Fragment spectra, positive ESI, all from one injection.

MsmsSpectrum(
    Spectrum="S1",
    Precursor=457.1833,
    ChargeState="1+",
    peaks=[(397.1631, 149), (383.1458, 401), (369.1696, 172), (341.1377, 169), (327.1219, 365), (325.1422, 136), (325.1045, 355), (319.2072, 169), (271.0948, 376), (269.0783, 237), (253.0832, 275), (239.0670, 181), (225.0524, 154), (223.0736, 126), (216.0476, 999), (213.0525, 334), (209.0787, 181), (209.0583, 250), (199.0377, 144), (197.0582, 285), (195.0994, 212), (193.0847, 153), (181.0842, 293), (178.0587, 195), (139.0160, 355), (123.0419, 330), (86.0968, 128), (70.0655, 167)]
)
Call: By mass alone: 86.0968 C5H12N+, 70.0655 C4H8N+. Possible markers: 70.0655 (proline immonium). The spectrum may be mixed. Elutes at 78 s.

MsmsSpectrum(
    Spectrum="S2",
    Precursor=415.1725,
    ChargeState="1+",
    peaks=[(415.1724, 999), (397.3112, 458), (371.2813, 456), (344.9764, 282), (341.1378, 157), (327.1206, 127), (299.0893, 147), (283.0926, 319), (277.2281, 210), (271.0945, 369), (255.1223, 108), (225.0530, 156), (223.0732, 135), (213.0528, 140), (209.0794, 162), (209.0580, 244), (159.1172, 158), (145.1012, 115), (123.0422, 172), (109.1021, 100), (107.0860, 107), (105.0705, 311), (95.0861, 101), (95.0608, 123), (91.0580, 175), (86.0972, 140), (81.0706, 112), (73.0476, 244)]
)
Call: By mass alone: 159.1172 C12H15+, 145.1012 C11H13+, 109.1021 C8H13+, 107.0860 C8H11+, 105.0705 C8H9+, 95.0861 C7H11+, 95.0608 C5H7N2+, 86.0972 C5H12N+, 81.0706 C6H9+. Possible markers: 86.0972 (leucine or isoleucine immonium). Elutes at 78 s.

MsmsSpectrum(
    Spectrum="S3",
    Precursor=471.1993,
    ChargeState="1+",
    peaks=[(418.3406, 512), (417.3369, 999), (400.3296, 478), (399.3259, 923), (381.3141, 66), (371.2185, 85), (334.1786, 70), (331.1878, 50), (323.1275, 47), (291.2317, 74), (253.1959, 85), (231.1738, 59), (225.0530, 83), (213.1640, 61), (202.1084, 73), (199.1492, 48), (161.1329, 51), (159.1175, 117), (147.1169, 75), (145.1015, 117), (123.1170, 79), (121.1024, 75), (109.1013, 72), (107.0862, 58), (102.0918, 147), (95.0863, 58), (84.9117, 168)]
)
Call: By mass alone: 161.1329 C12H17+, 159.1175 C12H15+, 147.1169 C11H15+, 145.1015 C11H13+, 123.1170 C9H15+, 109.1013 C8H13+, 107.0862 C8H11+, 102.0918 C5H12NO+, 95.0863 C7H11+. The spectrum may be mixed. Elutes at 78 s.

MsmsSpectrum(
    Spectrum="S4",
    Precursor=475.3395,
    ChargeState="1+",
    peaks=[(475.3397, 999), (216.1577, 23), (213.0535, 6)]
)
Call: Ion formula C27H48NaO5+; adduct and structure open. This ion alone may not settle the call. Elutes at 80 s.

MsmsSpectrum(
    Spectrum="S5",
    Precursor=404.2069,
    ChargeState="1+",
    peaks=[(330.1423, 64), (272.0981, 144), (271.0937, 90), (256.1242, 69), (215.8427, 462), (215.8165, 156), (215.1968, 52), (147.0653, 131, "C6H11O4+"), (129.0545, 96, "C6H9O3+"), (128.0767, 56), (121.0654, 517, "C8H9O+"), (119.0498, 113, "C8H7O+"), (105.0705, 999, "C8H9+"), (85.9930, 52), (69.0343, 119, "C4H5O+")]
)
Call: Ion C22H30NO6+, likely [M+NH4]+ of C22H26O6; structure open. Confidence 0.72. Elutes at 80 s.
Ranked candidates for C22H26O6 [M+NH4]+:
Cc1ccc(C2OC3COC(c4ccc(C)cc4)OC3C(C(O)CO)O2)cc1 0.27
Cc1ccc(C2OCC(C(O)C(O)C3COC(c4ccc(C)cc4)O3)O2)cc1 0.07
Cc1ccccc1C1(C)OC2COC(c3ccccc3)OC2C(C(O)CO)O1 0.04
Cc1ccc(C2OCC(C3OC(c4ccc(C)cc4)OC3C(O)CO)O2)cc1 0.03
not listed 0.59

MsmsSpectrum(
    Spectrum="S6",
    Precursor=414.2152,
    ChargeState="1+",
    peaks=[(414.2157, 999, "C21H33KN3O3+ precursor"), (344.9792, 7), (106.0738, 8), (105.0702, 25, "C8H9+"), (73.0473, 7)]
)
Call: Tentatively CC(C)(C)C(=O)Nc1cc(NC(=O)C(C)(C)C)cc(NC(=O)C(C)(C)C)c1 (C21H33N3O3, [M+K]+). This ion alone may not settle the call. Confidence 0.70. Elutes at 82 s.

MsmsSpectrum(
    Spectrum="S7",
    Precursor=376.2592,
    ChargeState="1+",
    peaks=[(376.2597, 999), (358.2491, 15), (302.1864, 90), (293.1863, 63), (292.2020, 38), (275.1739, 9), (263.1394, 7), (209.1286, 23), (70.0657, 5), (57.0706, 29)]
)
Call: Ion formula C21H34N3O3+; adduct and structure open. Elutes at 83 s.

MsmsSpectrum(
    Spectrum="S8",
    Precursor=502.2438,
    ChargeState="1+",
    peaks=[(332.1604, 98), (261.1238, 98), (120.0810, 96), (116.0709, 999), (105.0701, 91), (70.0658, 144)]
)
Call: By mass alone: 120.0810 C8H10N+, 116.0709 C5H10NO2+, 105.0701 C8H9+, 70.0658 C4H8N+. Formula candidates: C19H42N3O8P2+ (score 0.36, explains 84%). Elutes at 83 s.

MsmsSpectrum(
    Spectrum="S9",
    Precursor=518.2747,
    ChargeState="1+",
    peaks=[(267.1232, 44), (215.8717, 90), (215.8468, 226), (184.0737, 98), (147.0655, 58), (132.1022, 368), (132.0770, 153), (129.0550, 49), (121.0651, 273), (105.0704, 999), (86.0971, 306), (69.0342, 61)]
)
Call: By mass alone: 132.1022 C6H14NO2+, 121.0651 C8H9O+, 105.0704 C8H9+, 86.0971 C5H12N+, 69.0342 C4H5O+. Elutes at 84 s.

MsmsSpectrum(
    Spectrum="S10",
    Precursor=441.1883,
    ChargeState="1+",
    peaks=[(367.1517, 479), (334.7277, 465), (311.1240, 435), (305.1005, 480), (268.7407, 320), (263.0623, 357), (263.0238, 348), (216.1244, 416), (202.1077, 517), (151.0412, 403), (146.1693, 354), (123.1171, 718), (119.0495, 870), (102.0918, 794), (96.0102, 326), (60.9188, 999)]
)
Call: Tentative composition C23H30NaO7+. This ion alone may not settle the call. The spectrum may be mixed. Elutes at 84 s.

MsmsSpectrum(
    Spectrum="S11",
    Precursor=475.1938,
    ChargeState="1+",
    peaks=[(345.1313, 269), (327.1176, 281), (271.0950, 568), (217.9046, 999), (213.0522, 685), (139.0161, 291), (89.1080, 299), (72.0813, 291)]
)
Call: Tentative composition C23H32NaO9+. This ion alone may not settle the call. The spectrum may be mixed. Elutes at 85 s.

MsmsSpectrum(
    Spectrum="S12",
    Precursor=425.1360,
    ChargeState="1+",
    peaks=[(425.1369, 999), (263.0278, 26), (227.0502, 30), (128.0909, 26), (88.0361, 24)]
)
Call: Tentative composition C22H26KO6+. This ion alone may not settle the call. Elutes at 87 s.

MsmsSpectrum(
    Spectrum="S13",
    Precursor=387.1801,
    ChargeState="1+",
    peaks=[(105.0704, 999, "C8H9+")]
)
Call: Tentatively Cc1ccc(C2OC3COC(c4ccc(C)cc4)OC3C(C(O)CO)O2)cc1 (C22H26O6, [M+H]+). Confidence 0.69. Elutes at 88 s.
Ranked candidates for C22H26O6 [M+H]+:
Cc1ccc(C2OC3COC(c4ccc(C)cc4)OC3C(C(O)CO)O2)cc1 0.69
not listed 0.31

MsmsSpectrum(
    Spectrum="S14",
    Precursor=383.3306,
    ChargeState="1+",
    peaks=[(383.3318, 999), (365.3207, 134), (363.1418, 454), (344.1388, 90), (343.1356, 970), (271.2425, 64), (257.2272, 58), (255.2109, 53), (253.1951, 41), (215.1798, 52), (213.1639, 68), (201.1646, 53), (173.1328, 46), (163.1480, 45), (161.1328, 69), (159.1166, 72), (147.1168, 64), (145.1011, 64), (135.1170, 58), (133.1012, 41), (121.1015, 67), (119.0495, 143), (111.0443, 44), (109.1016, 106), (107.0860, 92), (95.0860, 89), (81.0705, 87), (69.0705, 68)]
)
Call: Tentative composition C27H43O+. The spectrum may be mixed. Elutes at 88 s.

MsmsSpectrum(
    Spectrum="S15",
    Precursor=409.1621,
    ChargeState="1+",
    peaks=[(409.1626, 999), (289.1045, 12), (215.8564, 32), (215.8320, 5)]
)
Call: Tentative composition C22H26NaO6+. This scan alone may not settle the call. Elutes at 89 s.

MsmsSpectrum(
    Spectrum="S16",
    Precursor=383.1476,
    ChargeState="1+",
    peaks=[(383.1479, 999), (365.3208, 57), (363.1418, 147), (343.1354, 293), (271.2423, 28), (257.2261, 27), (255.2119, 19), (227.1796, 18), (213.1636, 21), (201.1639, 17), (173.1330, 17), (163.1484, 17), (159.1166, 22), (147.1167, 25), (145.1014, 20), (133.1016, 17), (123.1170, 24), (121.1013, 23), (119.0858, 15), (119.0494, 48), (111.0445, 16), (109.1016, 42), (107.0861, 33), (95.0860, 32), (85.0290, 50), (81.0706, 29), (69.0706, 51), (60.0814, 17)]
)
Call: Tentative composition C20H24NaO6+. This ion alone may not settle the call. Elutes at 89 s.

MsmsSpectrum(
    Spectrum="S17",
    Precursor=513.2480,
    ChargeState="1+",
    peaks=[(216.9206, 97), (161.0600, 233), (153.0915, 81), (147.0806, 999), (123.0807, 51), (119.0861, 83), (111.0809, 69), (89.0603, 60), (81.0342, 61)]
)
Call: By mass alone: 123.0807 C8H11O+, 119.0861 C9H11+, 111.0809 C7H11O+, 89.0603 C4H9O2+, 81.0342 C5H5O+. Elutes at 91 s.

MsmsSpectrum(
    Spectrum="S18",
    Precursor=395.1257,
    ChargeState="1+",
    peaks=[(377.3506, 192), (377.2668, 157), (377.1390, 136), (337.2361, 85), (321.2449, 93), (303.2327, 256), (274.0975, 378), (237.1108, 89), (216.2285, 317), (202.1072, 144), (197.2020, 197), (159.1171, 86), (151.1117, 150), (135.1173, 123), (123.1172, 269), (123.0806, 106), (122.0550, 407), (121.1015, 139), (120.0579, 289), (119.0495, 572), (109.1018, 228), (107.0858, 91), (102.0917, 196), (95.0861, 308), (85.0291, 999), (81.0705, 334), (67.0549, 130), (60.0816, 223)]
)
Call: By mass alone: 159.1171 C12H15+, 135.1173 C10H15+, 123.1172 C9H15+, 123.0806 C8H11O+, 121.1015 C9H13+, 109.1018 C8H13+, 107.0858 C8H11+, 102.0917 C5H12NO+, 95.0861 C7H11+, 85.0291 C4H5O2+, 81.0705 C6H9+, 67.0549 C5H7+, 60.0816 C3H10N+. Possible markers: 85.0291 (the acylcarnitine marker). The spectrum may be mixed. Elutes at 92 s.

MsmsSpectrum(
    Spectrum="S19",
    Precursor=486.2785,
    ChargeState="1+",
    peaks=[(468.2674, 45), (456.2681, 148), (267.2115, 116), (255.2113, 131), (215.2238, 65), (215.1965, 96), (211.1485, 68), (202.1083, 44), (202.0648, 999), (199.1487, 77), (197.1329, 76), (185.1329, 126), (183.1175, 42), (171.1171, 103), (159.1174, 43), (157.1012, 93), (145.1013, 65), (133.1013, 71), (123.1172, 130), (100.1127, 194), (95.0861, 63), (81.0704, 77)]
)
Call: By mass alone: 171.1171 C13H15+, 145.1013 C11H13+, 133.1013 C10H13+, 123.1172 C9H15+, 100.1127 C6H14N+, 95.0861 C7H11+, 81.0704 C6H9+. Elutes at 95 s.

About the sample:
Organism or sample type: Danio rerio
Acquired on: Thermo Q Exactive HF-X Orbitrap
Study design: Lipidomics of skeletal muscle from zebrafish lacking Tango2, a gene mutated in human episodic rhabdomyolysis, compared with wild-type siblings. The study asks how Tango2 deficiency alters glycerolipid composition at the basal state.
This injection: method: reversed phase C18, positive/negative switching, lipidomics; material: muscle; genotype: tango2 mutant; time: 4 weeks; chromatography: Reversed phase; ACQUITY UPLC BEH C18 (100 x 2.1mm,1.7um)
Dataset: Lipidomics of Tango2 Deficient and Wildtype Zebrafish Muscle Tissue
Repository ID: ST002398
